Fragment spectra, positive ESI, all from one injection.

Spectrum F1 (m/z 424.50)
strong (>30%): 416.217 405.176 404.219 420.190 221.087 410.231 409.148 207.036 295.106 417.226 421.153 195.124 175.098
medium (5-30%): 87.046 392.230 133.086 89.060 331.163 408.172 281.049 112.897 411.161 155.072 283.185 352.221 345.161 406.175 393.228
Reads as siloxane background ion. This scan alone may not settle the call. Retention time: 6.7 min.

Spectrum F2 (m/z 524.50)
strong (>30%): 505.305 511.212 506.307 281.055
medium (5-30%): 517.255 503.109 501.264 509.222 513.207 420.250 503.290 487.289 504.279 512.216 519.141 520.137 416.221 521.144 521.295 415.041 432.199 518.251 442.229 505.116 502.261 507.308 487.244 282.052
Reads as siloxane background ion. This scan alone may not settle the call. Retention time: 6.7 min.

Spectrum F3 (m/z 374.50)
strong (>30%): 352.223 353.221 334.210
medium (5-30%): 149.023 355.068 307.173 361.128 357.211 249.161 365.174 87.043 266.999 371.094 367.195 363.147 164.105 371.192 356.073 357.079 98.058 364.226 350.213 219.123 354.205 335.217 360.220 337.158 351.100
Reads as siloxane background ion. This scan alone may not settle the call. Retention time: 6.7 min.

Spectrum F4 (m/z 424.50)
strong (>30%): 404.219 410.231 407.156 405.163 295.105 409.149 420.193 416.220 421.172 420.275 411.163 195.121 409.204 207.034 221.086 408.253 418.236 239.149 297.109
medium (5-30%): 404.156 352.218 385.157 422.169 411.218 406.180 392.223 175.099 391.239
Reads as siloxane background ion. This scan alone may not settle the call. Retention time: 6.7 min.

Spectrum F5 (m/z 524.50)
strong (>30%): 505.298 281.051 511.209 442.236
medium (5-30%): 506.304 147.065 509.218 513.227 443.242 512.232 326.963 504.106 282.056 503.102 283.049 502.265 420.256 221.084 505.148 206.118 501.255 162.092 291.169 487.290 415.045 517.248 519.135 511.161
Reads as siloxane background ion. This scan alone may not settle the call. Retention time: 6.7 min.

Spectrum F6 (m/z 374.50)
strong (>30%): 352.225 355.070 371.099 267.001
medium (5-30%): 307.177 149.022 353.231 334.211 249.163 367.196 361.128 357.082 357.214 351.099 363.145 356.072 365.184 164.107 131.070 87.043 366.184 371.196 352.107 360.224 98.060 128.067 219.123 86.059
Reads as siloxane background ion. This scan alone may not settle the call. Retention time: 6.7 min.

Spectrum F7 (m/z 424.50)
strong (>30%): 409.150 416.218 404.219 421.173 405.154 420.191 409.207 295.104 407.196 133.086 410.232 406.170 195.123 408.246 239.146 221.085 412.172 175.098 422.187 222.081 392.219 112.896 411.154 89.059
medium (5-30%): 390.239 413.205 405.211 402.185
Reads as siloxane background ion. This scan alone may not settle the call. Retention time: 6.7 min.

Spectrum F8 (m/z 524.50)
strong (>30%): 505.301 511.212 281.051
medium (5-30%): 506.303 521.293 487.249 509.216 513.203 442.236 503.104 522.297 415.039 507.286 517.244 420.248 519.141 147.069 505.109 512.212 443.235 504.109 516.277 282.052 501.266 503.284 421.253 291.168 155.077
Reads as siloxane background ion. This scan alone may not settle the call. Retention time: 6.7 min.

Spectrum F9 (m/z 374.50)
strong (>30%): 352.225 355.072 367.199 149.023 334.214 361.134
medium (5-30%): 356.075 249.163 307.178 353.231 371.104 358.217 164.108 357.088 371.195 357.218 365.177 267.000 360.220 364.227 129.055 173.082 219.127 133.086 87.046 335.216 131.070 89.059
Reads as siloxane background ion. This scan alone may not settle the call. Retention time: 6.7 min.

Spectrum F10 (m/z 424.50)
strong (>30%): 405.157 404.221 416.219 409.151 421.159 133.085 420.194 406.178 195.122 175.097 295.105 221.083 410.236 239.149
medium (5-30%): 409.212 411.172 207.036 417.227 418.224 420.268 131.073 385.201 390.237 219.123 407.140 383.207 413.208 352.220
Reads as siloxane background ion. This scan alone may not settle the call. Retention time: 6.7 min.

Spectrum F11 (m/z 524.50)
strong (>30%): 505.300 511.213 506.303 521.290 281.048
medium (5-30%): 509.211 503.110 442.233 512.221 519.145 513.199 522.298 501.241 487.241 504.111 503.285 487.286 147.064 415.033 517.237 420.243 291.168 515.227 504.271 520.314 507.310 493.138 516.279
Reads as siloxane background ion. This scan alone may not settle the call. Retention time: 6.7 min.

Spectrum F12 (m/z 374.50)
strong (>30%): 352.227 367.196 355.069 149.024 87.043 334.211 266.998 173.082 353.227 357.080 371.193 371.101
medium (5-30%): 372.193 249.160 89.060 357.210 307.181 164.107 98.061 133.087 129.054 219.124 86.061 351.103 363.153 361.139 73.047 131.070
Reads as siloxane background ion. This scan alone may not settle the call. Retention time: 6.7 min.

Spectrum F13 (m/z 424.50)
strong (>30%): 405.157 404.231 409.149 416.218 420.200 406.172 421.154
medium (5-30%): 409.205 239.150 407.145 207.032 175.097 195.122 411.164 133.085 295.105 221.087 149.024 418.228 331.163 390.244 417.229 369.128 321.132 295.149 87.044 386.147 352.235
Reads as siloxane background ion. This scan alone may not settle the call. Retention time: 6.7 min.

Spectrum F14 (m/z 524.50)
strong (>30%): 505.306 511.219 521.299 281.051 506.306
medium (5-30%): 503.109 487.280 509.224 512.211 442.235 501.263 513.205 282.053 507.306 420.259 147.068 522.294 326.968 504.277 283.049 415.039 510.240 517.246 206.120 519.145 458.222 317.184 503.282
Reads as siloxane background ion. This scan alone may not settle the call. Retention time: 6.7 min.

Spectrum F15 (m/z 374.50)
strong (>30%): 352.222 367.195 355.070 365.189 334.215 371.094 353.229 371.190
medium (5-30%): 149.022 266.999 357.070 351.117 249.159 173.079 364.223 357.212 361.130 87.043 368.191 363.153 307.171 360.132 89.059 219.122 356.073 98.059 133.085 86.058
Reads as siloxane background ion. This scan alone may not settle the call. Retention time: 6.7 min.

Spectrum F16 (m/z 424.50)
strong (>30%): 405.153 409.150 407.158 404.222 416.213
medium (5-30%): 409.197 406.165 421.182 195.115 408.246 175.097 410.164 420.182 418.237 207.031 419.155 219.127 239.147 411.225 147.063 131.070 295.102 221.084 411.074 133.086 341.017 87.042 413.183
Reads as siloxane background ion. This scan alone may not settle the call. Retention time: 6.7 min.

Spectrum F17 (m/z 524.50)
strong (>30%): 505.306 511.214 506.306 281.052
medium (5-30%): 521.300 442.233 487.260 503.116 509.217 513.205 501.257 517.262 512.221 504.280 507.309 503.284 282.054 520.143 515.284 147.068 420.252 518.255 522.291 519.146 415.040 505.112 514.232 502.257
Reads as siloxane background ion. This scan alone may not settle the call. Retention time: 6.7 min.

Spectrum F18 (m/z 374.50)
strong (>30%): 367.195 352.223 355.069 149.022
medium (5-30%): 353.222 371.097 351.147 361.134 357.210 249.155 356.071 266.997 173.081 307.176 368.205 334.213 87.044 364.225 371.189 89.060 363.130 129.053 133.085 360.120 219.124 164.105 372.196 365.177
Reads as siloxane background ion. This scan alone may not settle the call. Retention time: 6.7 min.

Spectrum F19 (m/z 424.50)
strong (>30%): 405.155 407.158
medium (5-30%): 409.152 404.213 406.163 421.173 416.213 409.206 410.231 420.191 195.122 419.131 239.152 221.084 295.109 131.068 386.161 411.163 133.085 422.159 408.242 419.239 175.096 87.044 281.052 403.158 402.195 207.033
Reads as siloxane background ion. This scan alone may not settle the call. Retention time: 6.7 min.

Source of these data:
Organism: Homo sapiens
MS platform: TripleTOF 5600+
Material: serum
Clinical group: NASH with hepatocellular carcinoma
Method: SWATH positive mode
Study: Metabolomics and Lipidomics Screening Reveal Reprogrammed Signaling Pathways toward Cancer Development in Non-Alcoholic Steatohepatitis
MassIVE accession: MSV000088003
